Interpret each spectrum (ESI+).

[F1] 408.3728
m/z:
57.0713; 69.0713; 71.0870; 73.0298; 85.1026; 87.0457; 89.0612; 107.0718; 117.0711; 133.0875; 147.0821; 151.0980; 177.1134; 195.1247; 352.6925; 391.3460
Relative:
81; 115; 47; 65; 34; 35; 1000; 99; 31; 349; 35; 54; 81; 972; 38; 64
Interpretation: By mass alone: 89.0612 C4H9O2+, 73.0298 C3H5O2+, 69.0713 C5H9+, 57.0713 C4H9+. Often a marker: 89.0612 (polyethylene glycol unit); isomers are possible. Observed at 5.9 min.

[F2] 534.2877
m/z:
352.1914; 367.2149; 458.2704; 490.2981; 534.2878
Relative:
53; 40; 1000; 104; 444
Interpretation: Mass differences fit CO2 to 490.2981. Ranked ion formulas (unconfirmed): C32H40NO6+ (score 0.10, explains 80%). Observed at 5.3 min.

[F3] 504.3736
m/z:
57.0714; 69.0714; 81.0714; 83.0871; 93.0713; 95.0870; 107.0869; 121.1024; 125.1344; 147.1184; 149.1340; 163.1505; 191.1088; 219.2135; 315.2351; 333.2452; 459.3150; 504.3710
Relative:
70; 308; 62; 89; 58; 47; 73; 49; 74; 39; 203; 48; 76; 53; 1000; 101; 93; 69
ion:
-; -; -; -; C7H9+; C7H11+; C8H11+; C9H13+; -; -; C11H17+; -; -; -; C21H31O2+; C21H33O3+; C28H43O5+; C30H50NO5+ (precursor)
Interpretation: Tentative composition C30H50NO5+. Observed at 5.8 min.

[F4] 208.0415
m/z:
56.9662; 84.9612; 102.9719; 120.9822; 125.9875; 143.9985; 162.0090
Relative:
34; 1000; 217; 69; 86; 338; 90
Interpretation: Reads as calcium adduct ion (CaC7H10N3O2+). Observed at 6.0 min.

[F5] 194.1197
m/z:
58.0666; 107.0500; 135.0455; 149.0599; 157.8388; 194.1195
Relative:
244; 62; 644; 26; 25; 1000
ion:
-; C7H7O+; C8H7O2+; -; -; C11H16NO2+ (precursor)
Interpretation: [M]+ of C11H16NO2; best candidate, uncertain: (4-carboxyphenyl)methyl-trimethylazanium, C[N+](C)(C)Cc1ccc(C(=O)O)cc1. Observed at 5.5 min.
Candidates for C11H16NO2 [M]+, with the chance of each: (4-carboxyphenyl)methyl-trimethylazanium, C[N+](C)(C)Cc1ccc(C(=O)O)cc1: 0.58 | (3-carboxyphenyl)methyl-trimethylazanium, C[N+](C)(C)Cc1cccc(C(=O)O)c1: 0.06 | not listed: 0.36

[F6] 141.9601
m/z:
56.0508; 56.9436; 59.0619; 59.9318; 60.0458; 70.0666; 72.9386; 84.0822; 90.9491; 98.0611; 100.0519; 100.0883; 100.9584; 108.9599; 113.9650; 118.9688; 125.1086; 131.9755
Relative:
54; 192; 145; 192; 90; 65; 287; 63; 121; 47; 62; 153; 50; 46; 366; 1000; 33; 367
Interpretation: Reads as inorganic or metal-containing ion. Observed at 6.5 min.

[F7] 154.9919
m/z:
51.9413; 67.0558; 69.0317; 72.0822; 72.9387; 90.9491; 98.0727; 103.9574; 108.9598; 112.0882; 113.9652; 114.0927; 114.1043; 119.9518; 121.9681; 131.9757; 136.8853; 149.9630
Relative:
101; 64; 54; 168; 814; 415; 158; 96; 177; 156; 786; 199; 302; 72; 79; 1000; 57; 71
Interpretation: Reads as inorganic or metal-containing ion. Observed at 5.8 min.

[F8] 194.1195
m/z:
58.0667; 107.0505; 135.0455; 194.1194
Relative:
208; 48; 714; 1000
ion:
-; C7H7O+; C8H7O2+; C11H16NO2+ (precursor)
Interpretation: [M]+ of C11H16NO2; best candidate, uncertain: (4-carboxyphenyl)methyl-trimethylazanium, C[N+](C)(C)Cc1ccc(C(=O)O)cc1. Observed at 6.4 min.
Candidates for C11H16NO2 [M]+, with the chance of each: (4-carboxyphenyl)methyl-trimethylazanium, C[N+](C)(C)Cc1ccc(C(=O)O)cc1: 0.58 | (3-carboxyphenyl)methyl-trimethylazanium, C[N+](C)(C)Cc1cccc(C(=O)O)c1: 0.06 | not listed: 0.36

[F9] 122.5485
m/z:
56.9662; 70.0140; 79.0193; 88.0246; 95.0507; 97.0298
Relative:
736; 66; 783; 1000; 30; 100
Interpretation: Not annotated. Observed at 6.3 min.

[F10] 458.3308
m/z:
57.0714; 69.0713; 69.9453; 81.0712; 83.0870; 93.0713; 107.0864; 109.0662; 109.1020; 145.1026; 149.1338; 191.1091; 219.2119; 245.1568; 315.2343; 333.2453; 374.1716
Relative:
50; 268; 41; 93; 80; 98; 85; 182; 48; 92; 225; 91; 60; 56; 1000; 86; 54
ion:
-; C5H9+; -; C6H9+; C6H11+; C7H9+; C8H11+; C7H9O+; C8H13+; C11H13+; C11H17+; -; C16H27+; -; C21H31O2+; C21H33O3+; -
Interpretation: [M+NH4]+ of C28H40O4; best candidate, uncertain: Jiangxienone, CC(C)C(C)C=CC(C)C1CCC2C(=CC(=O)OC3(C)CCC=CC3=O)C(=O)CCC21C. Likely class: Prenol lipids. Observed at 6.2 min.
Candidates for C28H40O4 [M+NH4]+, with the chance of each: Jiangxienone, CC(C)C(C)C=CC(C)C1CCC2C(=CC(=O)OC3(C)CCC=CC3=O)C(=O)CCC21C: 0.55 | not listed: 0.45

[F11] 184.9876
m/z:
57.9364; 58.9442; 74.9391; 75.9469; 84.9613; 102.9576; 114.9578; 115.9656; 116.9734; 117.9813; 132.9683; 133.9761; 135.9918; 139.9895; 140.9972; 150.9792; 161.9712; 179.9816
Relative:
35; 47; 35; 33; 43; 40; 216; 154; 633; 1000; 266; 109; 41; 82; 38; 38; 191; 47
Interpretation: Reads as inorganic or metal-containing ion. Observed at 5.7 min.

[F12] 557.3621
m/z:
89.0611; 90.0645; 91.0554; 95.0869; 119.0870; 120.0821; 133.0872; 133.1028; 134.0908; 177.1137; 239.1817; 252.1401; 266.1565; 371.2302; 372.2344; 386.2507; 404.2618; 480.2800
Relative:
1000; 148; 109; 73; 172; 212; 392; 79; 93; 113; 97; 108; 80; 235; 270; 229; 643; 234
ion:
-; -; C7H7+; C7H11+; C9H11+; C8H10N+; -; -; -; -; C18H23+; C17H18NO+; C18H20NO+; C19H33NO6+•; -; -; -; -
Interpretation: C32H49N2O6+; most likely C32H45NO6 as [M+NH4]+. No structure assigned. A better scan would help confirm this. Observed at 5.3 min.

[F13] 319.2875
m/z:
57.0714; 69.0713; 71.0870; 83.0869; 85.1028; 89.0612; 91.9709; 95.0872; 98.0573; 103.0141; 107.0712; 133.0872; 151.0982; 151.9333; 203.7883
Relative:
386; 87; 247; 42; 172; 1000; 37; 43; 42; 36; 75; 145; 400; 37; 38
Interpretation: By mass alone: 107.0712 C4H11O3+, 71.0870 C5H11+, 69.0713 C5H9+. Observed at 5.3 min.

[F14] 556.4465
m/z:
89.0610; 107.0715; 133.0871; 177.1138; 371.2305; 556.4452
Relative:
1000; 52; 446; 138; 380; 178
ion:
C4H9O2+; C4H11O3+; C6H13O3+; C8H17O4+; C16H35O9+; C28H62NO9+ (precursor)
Interpretation: [M+NH4]+ of C28H58O9; probably Octaethylene glycol monododecyl ether, CCCCCCCCCCCCOCCOCCOCCOCCOCCOCCOCCOCCO or a near isomer. Likely class: Organooxygen compounds. Observed at 6.5 min.
Candidates for C28H58O9 [M+NH4]+, with the chance of each: Octaethylene glycol monododecyl ether, CCCCCCCCCCCCOCCOCCOCCOCCOCCOCCOCCOCCO: 0.74 | not listed: 0.26

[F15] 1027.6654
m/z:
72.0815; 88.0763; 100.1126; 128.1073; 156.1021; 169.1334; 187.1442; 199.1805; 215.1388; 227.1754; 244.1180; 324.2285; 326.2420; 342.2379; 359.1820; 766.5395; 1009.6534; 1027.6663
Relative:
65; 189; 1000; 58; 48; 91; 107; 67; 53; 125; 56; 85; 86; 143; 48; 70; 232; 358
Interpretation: Mass differences fit H2O to 1009.6534. By mass alone: 100.1126 C6H14N+, 88.0763 C4H10NO+, 72.0815 C4H10N+. Observed at 5.5 min.

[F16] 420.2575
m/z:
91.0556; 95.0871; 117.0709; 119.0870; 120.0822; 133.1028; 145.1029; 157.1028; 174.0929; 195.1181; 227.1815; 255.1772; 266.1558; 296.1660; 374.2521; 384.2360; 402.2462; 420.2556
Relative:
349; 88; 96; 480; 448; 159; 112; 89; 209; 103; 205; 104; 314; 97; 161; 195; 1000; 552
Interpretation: Mass differences fit H2O to 402.2462, 2 H2O to 384.2360, CH2O2 to 374.2521. By mass alone: 157.1028 C12H13+, 133.1028 C10H13+, 120.0822 C8H10N+, 119.0870 C9H11+, 117.0709 C9H9+, 91.0556 C7H7+. Often a marker: 120.0822 (phenylalanine immonium), 91.0556 (benzyl or tropylium); isomers are possible. Observed at 5.3 min.

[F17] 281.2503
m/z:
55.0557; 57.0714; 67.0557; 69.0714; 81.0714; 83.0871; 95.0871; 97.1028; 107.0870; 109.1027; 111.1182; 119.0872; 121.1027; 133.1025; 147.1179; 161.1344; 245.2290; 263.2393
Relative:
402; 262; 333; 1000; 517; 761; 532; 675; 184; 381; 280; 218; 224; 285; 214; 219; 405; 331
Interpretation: Mass differences fit H2O to 263.2393, 2 H2O to 245.2290. By mass alone: 121.1027 C9H13+, 111.1182 C8H15+, 109.1027 C8H13+, 107.0870 C8H11+, 95.0871 C7H11+. Observed at 5.9 min.

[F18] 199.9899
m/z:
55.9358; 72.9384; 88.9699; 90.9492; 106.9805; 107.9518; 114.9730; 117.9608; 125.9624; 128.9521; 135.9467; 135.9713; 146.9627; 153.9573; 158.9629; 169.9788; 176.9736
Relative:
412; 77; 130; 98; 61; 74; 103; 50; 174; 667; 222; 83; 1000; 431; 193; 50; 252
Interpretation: Reads as inorganic or metal-containing ion. Observed at 5.3 min.

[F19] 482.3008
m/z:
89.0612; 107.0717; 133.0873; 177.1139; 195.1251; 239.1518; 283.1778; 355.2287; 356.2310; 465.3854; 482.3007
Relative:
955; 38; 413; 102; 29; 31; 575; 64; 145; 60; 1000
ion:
-; C4H11O3+; C6H13O3+; C8H17O4+; -; -; C12H27O7+; -; C15H34NO8+; -; C22H44NO10+ (precursor)
Interpretation: Composition C22H44NO10+; not identified further. Observed at 5.9 min.

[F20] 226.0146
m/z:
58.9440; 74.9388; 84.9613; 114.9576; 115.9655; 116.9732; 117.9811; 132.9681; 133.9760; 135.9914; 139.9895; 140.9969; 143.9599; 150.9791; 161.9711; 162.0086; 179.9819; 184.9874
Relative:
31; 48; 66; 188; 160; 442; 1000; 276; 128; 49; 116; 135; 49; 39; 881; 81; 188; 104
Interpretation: Reads as inorganic or metal-containing ion. Observed at 5.2 min.

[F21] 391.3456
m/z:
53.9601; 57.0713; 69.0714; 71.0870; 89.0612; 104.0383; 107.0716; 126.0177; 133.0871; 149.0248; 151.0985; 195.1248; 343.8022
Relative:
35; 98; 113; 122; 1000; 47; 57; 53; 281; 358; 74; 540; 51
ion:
-; -; -; C5H11+; -; -; C4H11O3+; -; -; -; -; C8H19O5+; -
Interpretation: Tentatively 2-[2-[2-(2-tetradecoxyethoxy)ethoxy]ethoxy]ethanol, CCCCCCCCCCCCCCOCCOCCOCCOCCO or a related isomer (C22H46O5, [M+H]+). Likely class: Organooxygen compounds. Observed at 6.0 min.
Candidates for C22H46O5 [M+H]+, with the chance of each: 2-[2-[2-(2-tetradecoxyethoxy)ethoxy]ethoxy]ethanol, CCCCCCCCCCCCCCOCCOCCOCCOCCO: 0.63 | not listed: 0.37

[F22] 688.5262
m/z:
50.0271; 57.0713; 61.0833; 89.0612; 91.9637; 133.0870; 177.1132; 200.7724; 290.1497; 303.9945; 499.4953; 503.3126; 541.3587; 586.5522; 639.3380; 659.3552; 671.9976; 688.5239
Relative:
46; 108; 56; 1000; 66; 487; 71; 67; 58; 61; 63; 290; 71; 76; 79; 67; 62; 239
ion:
-; C4H9+; -; C4H9O2+; -; C6H13O3+; C8H17O4+; -; -; -; -; -; -; -; -; -; -; C34H74NO12+ (precursor)
Interpretation: Tentatively CCCCCCCCCCCCOCCOCCOCCOCCOCCOCCOCCOCCOCCOCCOCCO or a related isomer (C34H70O12, [M+NH4]+). Likely class: Organooxygen compounds. A better scan would help confirm this. Observed at 5.3 min.
Candidates for C34H70O12 [M+NH4]+, with the chance of each: CCCCCCCCCCCCOCCOCCOCCOCCOCCOCCOCCOCCOCCOCCOCCO: 0.59 | not listed: 0.41

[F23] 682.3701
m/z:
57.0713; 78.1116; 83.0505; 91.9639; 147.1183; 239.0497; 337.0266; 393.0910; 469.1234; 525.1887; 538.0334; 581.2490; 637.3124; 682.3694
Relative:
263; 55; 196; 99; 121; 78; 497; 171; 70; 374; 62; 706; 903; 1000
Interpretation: Mass differences fit C2H7N to 637.3124. By mass alone: 147.1183 C11H15+, 83.0505 C5H7O+. Observed at 5.9 min.

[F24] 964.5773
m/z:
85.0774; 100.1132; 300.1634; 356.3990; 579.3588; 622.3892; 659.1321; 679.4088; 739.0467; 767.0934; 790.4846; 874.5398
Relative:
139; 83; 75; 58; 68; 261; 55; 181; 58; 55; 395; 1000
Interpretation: By mass alone: 100.1132 C6H14N+, 85.0774 C4H9N2+. Observed at 5.2 min.

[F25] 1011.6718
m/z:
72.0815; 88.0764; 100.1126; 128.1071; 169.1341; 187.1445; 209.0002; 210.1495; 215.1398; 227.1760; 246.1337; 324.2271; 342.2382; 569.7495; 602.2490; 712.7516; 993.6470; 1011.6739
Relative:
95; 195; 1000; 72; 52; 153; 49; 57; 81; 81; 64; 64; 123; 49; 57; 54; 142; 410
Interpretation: By mass alone: 100.1126 C6H14N+, 88.0764 C4H10NO+, 72.0815 C4H10N+. Observed at 5.7 min.

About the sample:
Organism: Solanum tuberosum
Instrument: Orbitrap
Run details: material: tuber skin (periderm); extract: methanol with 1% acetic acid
